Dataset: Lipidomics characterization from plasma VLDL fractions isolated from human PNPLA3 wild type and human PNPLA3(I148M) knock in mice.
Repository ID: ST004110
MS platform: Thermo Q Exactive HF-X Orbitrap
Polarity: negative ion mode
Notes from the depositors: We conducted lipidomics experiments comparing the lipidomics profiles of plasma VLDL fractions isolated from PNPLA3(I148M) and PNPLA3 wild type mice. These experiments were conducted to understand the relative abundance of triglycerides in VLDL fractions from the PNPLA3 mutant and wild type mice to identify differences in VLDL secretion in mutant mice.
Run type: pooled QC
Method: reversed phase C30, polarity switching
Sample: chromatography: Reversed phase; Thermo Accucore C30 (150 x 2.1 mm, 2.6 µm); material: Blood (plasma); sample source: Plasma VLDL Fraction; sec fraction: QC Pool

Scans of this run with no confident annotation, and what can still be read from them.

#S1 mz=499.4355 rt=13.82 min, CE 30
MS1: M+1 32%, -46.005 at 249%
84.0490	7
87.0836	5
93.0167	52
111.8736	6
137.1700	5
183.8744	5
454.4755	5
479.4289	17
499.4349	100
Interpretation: Tentative composition C30H59O5-. Another ion of the same compound would help confirm this.

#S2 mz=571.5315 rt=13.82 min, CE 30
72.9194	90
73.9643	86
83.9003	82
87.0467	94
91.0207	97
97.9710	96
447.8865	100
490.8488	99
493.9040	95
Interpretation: Reads as inorganic or metal-containing ion. Estimated probability 0.65. The spectrum may be mixed.

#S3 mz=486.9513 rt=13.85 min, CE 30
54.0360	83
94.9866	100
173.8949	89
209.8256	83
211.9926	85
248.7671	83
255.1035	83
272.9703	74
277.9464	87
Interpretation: Reads as inorganic or metal-containing ion. Estimated probability 0.65. The spectrum may be mixed.

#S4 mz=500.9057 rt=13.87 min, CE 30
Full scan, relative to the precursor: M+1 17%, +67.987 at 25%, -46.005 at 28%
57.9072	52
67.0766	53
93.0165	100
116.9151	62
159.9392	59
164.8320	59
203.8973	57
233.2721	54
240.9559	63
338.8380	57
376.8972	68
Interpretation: Reads as inorganic or metal-containing ion. Estimated probability 0.65.

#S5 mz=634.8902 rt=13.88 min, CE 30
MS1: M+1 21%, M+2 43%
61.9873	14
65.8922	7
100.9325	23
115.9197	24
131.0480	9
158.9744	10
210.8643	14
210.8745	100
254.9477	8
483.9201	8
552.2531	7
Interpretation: Reads as inorganic or metal-containing ion. Estimated probability 0.65.

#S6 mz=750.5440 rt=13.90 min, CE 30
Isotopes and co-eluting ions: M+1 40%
120.8506	9
152.0339	11
176.0831	9
258.8134	10
259.2434	14	C19H31-
303.2330	100	C20H31O2-
305.0057	10
388.8484	10
446.3029	11	C23H45NO5P-
570.1536	12
700.6420	19
Interpretation: Ion C43H77NO7P-, likely [M-H]- of C43H78NO7P; structure open. Likely class: Glycerophospholipids. Estimated probability 0.87.

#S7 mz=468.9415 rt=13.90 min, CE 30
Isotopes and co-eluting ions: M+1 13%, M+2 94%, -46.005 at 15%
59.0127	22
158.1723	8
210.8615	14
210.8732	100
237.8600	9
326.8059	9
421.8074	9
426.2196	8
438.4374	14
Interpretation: Reads as inorganic or metal-containing ion. Estimated probability 0.65.

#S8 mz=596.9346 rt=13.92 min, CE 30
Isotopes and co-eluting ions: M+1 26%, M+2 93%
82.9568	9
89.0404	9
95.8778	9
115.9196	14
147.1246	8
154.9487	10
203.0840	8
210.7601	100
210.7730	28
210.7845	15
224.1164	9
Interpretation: Reads as inorganic or metal-containing ion. Estimated probability 0.65.
